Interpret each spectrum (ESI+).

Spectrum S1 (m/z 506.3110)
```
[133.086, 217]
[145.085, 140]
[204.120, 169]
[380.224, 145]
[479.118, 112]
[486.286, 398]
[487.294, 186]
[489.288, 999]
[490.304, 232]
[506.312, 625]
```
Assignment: Ion C21H48NO12+, likely [M+NH4]+ of C21H44O12; structure open. This scan alone may not settle the call. RT = 154 s.
Assigned peaks: 489.288: C21H45O12+ loss of NH3; 145.085: C7H13O3+; 133.086: C6H13O3+

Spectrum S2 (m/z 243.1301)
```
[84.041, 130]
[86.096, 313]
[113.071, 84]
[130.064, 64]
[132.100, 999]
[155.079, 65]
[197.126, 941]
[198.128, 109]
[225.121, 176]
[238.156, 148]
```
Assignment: Ion C11H19N2O4+, likely [M+H]+ of C11H18N2O4; structure open. Likely class: Carboxylic acids and derivatives. RT = 145 s.
Assigned peaks: 225.121: C11H17N2O3+ loss of H2O; 197.126: C10H17N2O2+ loss of CH2O2; 132.100: C6H14NO2+ loss of C5H5NO2; 130.064: C9H8N+ loss of C2H11NO4; 113.071: C5H9N2O+ loss of C6H10O3; 86.096: C5H12N+ loss of C6H7NO4
Chance of each structure for C11H18N2O4 [M+H]+: Pyroglutamylleucine, CC(C)CC(NC(=O)C1CCC(=O)N1)C(=O)O: 43%; PyroglutamylIsoleucine, CCC(C)C(NC(=O)C1CCC(=O)N1)C(=O)O: 9%; something else: 48%

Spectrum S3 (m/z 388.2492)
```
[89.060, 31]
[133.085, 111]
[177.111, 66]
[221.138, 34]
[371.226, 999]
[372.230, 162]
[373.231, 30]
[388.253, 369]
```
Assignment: Likely Octaethylene glycol, OCCOCCOCCOCCOCCOCCOCCOCCO (C16H34O9, [M+NH4]+). This scan alone may not settle the call. RT = 148 s.
Assigned peaks: 388.253: precursor; 371.226: C16H35O9+ loss of NH3; 177.111: C8H17O4+ (*CCOCCOCCOCCO); 133.085: C6H13O3+ (*CCOCCOCCO)
Chance of each structure for C16H34O9 [M+NH4]+: Octaethylene glycol, OCCOCCOCCOCCOCCOCCOCCOCCO: 76%; something else: 24%

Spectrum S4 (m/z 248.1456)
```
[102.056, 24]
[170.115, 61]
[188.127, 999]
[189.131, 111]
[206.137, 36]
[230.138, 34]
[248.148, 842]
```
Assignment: Ion C11H22NO5+, likely [M+H]+ of C11H21NO5; structure open. RT = 143 s.
Assigned peaks: 248.148: precursor; 188.127: C9H18NO3+ loss of C2H4O2; 170.115: C9H16NO2+ loss of C2H6O3

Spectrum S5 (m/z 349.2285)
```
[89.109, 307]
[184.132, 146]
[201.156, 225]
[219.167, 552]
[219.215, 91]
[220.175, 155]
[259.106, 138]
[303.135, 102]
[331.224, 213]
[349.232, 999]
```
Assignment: Fragments with one fitting formula: 89.109 C4H13N2+. Formula: undetermined. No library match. RT = 147 s

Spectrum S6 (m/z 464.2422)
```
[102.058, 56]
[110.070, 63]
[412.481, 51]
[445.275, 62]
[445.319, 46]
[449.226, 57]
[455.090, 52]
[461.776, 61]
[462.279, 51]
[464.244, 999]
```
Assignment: Best ion formula, uncertain: C19H39NNaO10+. This ion alone may not settle the call. RT = 152 s

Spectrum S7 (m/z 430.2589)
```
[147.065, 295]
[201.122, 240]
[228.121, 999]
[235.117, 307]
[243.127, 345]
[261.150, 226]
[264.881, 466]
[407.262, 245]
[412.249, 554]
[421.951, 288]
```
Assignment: Mass differences fit H2O to 412.249. Formula: undetermined. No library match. RT = 151 s

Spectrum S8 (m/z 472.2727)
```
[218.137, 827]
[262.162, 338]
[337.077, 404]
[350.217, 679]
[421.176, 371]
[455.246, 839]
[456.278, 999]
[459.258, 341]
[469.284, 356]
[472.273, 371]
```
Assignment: Mass differences fit NH3 to 455.246. Formula candidates: C20H42NO11+ 0.51; C27H38NO6+ 0.09. Assuming C20H42NO11+: fragments: 455.246 C20H39O11+, 350.217 C16H32NO7+, 262.162 C12H24NO5+, 218.137 C10H20NO4+. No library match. RT = 152 s

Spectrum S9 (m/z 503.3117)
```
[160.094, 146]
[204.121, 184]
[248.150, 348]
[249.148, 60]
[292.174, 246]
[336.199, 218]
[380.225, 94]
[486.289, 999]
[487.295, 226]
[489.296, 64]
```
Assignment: Best ion formula, uncertain: C22H47O12+. This scan alone may not settle the call. RT = 157 s

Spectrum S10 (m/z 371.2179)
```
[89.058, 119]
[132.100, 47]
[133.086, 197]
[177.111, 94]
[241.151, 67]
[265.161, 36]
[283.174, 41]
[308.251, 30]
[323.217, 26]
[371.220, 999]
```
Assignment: Mass differences fit CH4S to 323.217. Fragments with one fitting formula: 89.058 C4H9O2+. Formula: undetermined. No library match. RT = 147 s

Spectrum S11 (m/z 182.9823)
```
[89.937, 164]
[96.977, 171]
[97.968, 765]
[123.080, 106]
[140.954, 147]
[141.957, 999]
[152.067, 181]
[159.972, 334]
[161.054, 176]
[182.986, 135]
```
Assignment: Likely inorganic or metal-containing ion. This scan alone may not settle the call. RT = 153 s

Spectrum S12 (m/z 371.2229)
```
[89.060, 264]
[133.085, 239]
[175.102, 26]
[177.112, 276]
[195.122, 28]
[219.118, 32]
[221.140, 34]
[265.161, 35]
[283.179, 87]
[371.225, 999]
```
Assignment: Ion formula C16H35O9+; adduct and structure open. This scan alone may not settle the call. RT = 148 s.
Assigned peaks: 371.225: precursor; 265.161: C12H25O6+ loss of C4H10O3; 221.140: C10H21O5+ loss of C6H14O4; 195.122: C8H19O5+ loss of C8H16O4; 177.112: C8H17O4+ loss of C8H18O5; 133.085: C6H13O3+; 89.060: C4H9O2+

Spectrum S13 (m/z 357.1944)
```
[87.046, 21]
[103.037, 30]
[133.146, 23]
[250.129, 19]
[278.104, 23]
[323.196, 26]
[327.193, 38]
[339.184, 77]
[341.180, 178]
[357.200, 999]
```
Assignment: Mass differences fit H2O to 339.184. Fragments with one fitting formula: 133.146 C5H17N4+, 103.037 C4H7O3+. Formula candidates: C16H29N4O3S+ 0.14. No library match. RT = 139 s

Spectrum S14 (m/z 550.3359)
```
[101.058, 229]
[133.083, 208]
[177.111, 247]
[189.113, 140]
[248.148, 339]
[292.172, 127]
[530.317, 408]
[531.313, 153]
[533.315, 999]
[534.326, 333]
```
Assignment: Best ion formula, uncertain: C23H52NO13+. This scan alone may not settle the call. RT = 160 s.
Assigned peaks: 533.315: C23H49O13+ loss of NH3; 248.148: C11H22NO5+; 189.113: C9H17O4+; 177.111: C8H17O4+; 101.058: C5H9O2+

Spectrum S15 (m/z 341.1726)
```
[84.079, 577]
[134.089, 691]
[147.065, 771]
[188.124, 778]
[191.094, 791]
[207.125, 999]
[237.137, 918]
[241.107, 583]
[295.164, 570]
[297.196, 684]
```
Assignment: Mass differences fit CH2O2 to 295.164. Fragments with one fitting formula: 84.079 C5H10N+. Formula: undetermined. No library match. RT = 142 s

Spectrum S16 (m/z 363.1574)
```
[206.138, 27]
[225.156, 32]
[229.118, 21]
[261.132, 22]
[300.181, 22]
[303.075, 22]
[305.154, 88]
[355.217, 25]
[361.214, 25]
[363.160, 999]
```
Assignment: Best ion formula, uncertain: C21H24NaO4+. This ion alone may not settle the call. RT = 141 s

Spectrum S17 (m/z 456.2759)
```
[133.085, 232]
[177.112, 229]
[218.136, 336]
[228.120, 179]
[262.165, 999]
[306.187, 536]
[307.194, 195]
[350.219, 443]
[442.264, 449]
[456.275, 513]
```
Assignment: Best ion formula, uncertain: C20H42NO10+. This ion alone may not settle the call. RT = 156 s.
Assigned peaks: 456.275: precursor; 442.264: C19H40NO10+ loss of CH2; 350.219: C16H32NO7+ loss of C4H10O3; 307.194: C18H27O4+ loss of C2H15NO6; 262.165: C12H24NO5+ loss of C8H18O5; 228.120: C11H18NO4+; 218.136: C10H20NO4+; 177.112: C8H17O4+; 133.085: C6H13O3+

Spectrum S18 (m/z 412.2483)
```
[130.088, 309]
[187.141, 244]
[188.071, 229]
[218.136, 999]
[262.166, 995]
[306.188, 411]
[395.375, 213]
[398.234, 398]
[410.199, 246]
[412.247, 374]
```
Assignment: Formula candidates: C18H39NO7P+ 0.10. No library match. RT = 148 s

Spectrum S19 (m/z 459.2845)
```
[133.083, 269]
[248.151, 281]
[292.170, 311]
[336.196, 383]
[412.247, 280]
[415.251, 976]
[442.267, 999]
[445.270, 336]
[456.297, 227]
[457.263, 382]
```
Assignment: Best ion formula, uncertain: C20H43O11+. This scan alone may not settle the call. Some main peaks are unassigned, so the spectrum may be mixed. RT = 152 s

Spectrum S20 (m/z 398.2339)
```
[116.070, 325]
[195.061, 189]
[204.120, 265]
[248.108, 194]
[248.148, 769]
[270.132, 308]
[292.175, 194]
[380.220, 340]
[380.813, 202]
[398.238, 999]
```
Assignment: Best ion formula, uncertain: C17H36NO9+. This scan alone may not settle the call. RT = 144 s

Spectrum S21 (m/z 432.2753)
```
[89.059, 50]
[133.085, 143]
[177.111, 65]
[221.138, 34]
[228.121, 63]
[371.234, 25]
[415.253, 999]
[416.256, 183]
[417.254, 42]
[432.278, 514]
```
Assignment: Tentatively Nonaethylene glycol, OCCOCCOCCOCCOCCOCCOCCOCCOCCO (C18H38O10, [M+NH4]+). RT = 156 s.
Assigned peaks: 432.278: precursor; 415.253: C18H39O10+ loss of NH3; 228.121: C11H18NO4+; 177.111: C8H17O4+; 133.085: C6H13O3+; 89.059: C4H9O2+
Chance of each structure for C18H38O10 [M+NH4]+: Nonaethylene glycol, OCCOCCOCCOCCOCCOCCOCCOCCOCCO: 65%; something else: 35%

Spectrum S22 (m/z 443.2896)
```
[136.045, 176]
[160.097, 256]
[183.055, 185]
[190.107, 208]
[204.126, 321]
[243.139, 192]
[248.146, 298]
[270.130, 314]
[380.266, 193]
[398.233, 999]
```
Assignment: Mass differences fit C2H7N to 398.233. Formula: undetermined. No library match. RT = 144 s

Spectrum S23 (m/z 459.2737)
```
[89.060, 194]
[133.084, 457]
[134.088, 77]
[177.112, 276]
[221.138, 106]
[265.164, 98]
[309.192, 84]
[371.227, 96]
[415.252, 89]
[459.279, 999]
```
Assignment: Ion formula C20H43O11+; adduct and structure open. Likely class: Organooxygen compounds. This scan alone may not settle the call. RT = 163 s.
Assigned peaks: 459.279: precursor; 415.252: C18H39O10+ loss of C2H4O; 371.227: C16H35O9+ loss of C4H8O2; 309.192: C14H29O7+ loss of C6H14O4; 265.164: C12H25O6+ loss of C8H18O5; 221.138: C10H21O5+; 177.112: C8H17O4+; 89.060: C4H9O2+

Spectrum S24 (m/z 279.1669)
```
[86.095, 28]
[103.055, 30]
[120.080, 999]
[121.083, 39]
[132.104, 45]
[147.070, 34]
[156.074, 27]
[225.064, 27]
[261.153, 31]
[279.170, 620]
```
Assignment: Tentatively H-Ile-Phe, CCC(C)C(N)C(=O)NC(Cc1ccccc1)C(=O)O or a related isomer (C15H22N2O3, [M+H]+). Likely class: Carboxylic acids and derivatives. This scan alone may not settle the call. RT = 160 s.
Assigned peaks: 279.170: precursor; 120.080: C8H10N+ loss of C7H13NO3
Chance of each structure for C15H22N2O3 [M+H]+: H-Ile-Phe, CCC(C)C(N)C(=O)NC(Cc1ccccc1)C(=O)O: 26%; H-Leu-Phe-OH, CC(C)CC(N)C(=O)NC(Cc1ccccc1)C(=O)O: 16%; something else: 58%

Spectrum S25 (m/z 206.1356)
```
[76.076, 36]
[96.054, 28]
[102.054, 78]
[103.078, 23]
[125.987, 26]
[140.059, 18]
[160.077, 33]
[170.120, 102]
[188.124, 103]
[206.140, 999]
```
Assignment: Mass differences fit H2O to 188.124. Fragments with one fitting formula: 102.054 C4H8NO2+. Formula: undetermined. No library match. RT = 139 s

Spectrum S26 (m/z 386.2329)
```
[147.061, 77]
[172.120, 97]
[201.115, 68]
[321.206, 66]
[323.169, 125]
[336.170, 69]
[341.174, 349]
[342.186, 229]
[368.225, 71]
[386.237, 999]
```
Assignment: Mass differences fit C2H7N to 341.174. Formula: undetermined. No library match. RT = 141 s

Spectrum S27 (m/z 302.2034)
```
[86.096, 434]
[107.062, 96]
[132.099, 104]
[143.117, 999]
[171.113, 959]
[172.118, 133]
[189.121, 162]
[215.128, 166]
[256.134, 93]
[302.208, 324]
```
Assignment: Ion C14H28N3O4+, likely [M+H]+ of C14H27N3O4; structure open. RT = 158 s.
Assigned peaks: 302.208: precursor; 215.128: C11H19O4+ loss of C3H9N3; 189.121: C8H17N2O3+ loss of C6H11NO; 171.113: C8H15N2O2+ loss of C6H13NO2; 143.117: C7H15N2O+ loss of C7H13NO3; 86.096: C5H12N+
Chance of each structure for C14H27N3O4 [M+H]+: CC(C)CC(N)C(=O)NCC(=O)NC(CC(C)C)C(=O)O: 7%; Gly-Leu-Leu, CC(C)CC(NC(=O)C(CC(C)C)NC(=O)CN)C(=O)O: 6%; Gly-Leu-Ile, CCC(C)C(NC(=O)C(CC(C)C)NC(=O)CN)C(=O)O: 6%; Gly-Ile-Leu, CCC(C)C(NC(=O)CN)C(=O)NC(CC(C)C)C(=O)O: 4%; Ala-Val-Leu, CC(C)CC(NC(=O)C(NC(=O)C(C)N)C(C)C)C(=O)O: 3%; something else: 74%

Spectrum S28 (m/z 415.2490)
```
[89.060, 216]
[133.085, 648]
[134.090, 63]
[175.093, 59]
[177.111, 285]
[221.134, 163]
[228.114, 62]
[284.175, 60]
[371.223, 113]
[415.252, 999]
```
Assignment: Likely Nonaethylene glycol, OCCOCCOCCOCCOCCOCCOCCOCCOCCO (C18H38O10, [M+H]+). This scan alone may not settle the call. RT = 156 s.
Assigned peaks: 415.252: precursor; 371.223: C16H35O9+ loss of C2H4O; 221.134: C17H17+ loss of CH22O10; 177.111: C8H17O4+ (*CCOCCOCCOCCO); 133.085: C6H13O3+ (*CCOCCOCCO); 89.060: C4H9O2+ (*CCOCCO)
Chance of each structure for C18H38O10 [M+H]+: Nonaethylene glycol, OCCOCCOCCOCCOCCOCCOCCOCCOCCO: 74%; OCCOCCOCCOCC(COCCO)COCCOCCOCCO: 8%; something else: 18%

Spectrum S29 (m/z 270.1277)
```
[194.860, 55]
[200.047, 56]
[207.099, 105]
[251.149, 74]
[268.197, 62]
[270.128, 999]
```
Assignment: Best ion formula, uncertain: C11H21NNaO5+. This ion alone may not settle the call. RT = 147 s

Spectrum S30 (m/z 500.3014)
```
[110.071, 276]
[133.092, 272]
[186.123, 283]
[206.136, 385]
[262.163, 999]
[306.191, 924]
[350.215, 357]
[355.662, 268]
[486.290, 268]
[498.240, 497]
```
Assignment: Formula: undetermined. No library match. RT = 162 s

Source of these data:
Species: Homo sapiens
Mass spectrometer: maXis
Preparation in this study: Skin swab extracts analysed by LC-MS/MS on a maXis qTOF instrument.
Sample metadata: material: skin swab extract
Project: skin swabs
Tags: skin swabs, lesions
